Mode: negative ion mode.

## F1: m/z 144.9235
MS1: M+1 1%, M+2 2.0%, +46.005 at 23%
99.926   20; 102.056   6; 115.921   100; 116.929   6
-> Likely metal adduct ion. A better scan would help confirm this. Confidence 0.74. tR 8.9 min. Collision energy 57.

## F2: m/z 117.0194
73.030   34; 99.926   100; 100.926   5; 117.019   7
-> Likely Succinic acid, O=C(O)CCC(=O)O (C4H6O4, [M-H]-). The spectrum may be mixed. tR 8.9 min. Collision energy 57.

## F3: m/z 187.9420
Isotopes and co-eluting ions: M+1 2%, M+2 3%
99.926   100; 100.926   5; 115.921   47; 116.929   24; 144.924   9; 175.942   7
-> Likely inorganic or metal-containing ion. Confidence 0.80. tR 8.9 min. Collision energy 57.

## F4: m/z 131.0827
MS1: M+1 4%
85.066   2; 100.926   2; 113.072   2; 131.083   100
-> Ion formula C5H11N2O2-; adduct and structure open. Possibly formed in the source. tR 8.9 min. Collision energy 57.

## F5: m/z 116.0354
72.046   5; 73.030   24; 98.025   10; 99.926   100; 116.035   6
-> Ion formula C4H6NO3-; adduct and structure open. Much of the strong signal is not assigned to this ion. The spectrum may be mixed. tR 8.9 min. Collision energy 57.

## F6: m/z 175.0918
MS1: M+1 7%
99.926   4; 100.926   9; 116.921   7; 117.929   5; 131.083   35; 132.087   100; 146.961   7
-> Best ion formula, uncertain: C6H12N3O3-. What was isolated is the M+1 isotope of that ion. tR 8.9 min. Collision energy 57.

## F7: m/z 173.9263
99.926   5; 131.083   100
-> Likely metal adduct ion. A better scan would help confirm this. Confidence 0.84. The spectrum may be mixed. tR 8.9 min. Collision energy 57.

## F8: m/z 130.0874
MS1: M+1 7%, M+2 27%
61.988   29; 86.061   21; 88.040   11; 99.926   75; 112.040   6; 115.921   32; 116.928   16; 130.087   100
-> Best ion formula, uncertain: C6H12NO2-. Much of the strong signal is not assigned to this ion. tR 8.9 min. Collision energy 57.

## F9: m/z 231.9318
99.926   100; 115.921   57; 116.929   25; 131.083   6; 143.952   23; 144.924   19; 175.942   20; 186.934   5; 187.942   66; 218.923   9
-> Likely inorganic or metal-containing ion. Confidence 0.80. tR 8.9 min. Collision energy 57.

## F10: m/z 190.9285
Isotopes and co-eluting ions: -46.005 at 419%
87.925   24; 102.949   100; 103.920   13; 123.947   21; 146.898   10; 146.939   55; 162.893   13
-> Likely inorganic or metal-containing ion. Confidence 0.80. tR 8.9 min. Collision energy 57.

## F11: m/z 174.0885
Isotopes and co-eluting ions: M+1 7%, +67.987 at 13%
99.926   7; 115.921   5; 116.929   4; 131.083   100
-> Likely Citrulline, NC(=O)NCCCC(N)C(=O)O (C6H13N3O3, [M-H]-). Class: Carboxylic acids and derivatives. Confidence 0.88. tR 8.9 min. Collision energy 57.
Possible structures for C6H13N3O3 [M-H]- (probability): Citrulline, NC(=O)NCCCC(N)C(=O)O (0.88); not listed (0.12)
Annotated peaks: 131.083 C5H11N2O2- loss of HNCO

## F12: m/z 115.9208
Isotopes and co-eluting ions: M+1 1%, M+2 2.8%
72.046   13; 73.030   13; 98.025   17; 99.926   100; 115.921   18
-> No confident formula. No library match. tR 8.9 min. Collision energy 57.

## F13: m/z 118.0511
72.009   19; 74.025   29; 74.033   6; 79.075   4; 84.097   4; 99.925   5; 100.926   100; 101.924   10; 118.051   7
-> Ion formula C4H8NO3-; adduct and structure open. A better scan would help confirm this. The spectrum may be mixed. tR 8.9 min. Collision energy 57.

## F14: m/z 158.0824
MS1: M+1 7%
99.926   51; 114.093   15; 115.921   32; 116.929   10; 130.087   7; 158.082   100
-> Likely inorganic or metal-containing ion. Confidence 0.80. tR 9.0 min. Collision energy 57.

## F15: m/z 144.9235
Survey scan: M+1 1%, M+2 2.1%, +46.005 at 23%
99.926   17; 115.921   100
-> Likely inorganic or metal-containing ion. Confidence 0.80. tR 9.0 min. Collision energy 57.

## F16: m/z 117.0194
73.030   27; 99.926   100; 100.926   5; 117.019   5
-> Ion formula C4H5O4-; adduct and structure open. The spectrum may be mixed. tR 9.0 min. Collision energy 57.

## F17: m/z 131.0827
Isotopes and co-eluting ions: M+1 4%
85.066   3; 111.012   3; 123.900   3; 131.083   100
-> Best ion formula, uncertain: C5H11N2O2-. Possibly formed in the source. tR 9.0 min. Collision energy 57.

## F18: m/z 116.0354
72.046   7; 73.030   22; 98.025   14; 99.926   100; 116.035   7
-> Ion formula C4H6NO3-; adduct and structure open. Much of the strong signal is not assigned to this ion. The spectrum may be mixed. tR 9.0 min. Collision energy 57.

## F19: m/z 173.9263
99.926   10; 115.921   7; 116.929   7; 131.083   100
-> Likely metal adduct ion. A better scan would help confirm this. Confidence 0.84. The spectrum may be mixed. tR 9.0 min. Collision energy 57.

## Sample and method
Study organism: Eggerthella lenta
Acquired on: Thermo Q Exactive HF hybrid Orbitrap
This injection: arg group: R; time point: TP4; material: Bacterial culture supernatant
Title: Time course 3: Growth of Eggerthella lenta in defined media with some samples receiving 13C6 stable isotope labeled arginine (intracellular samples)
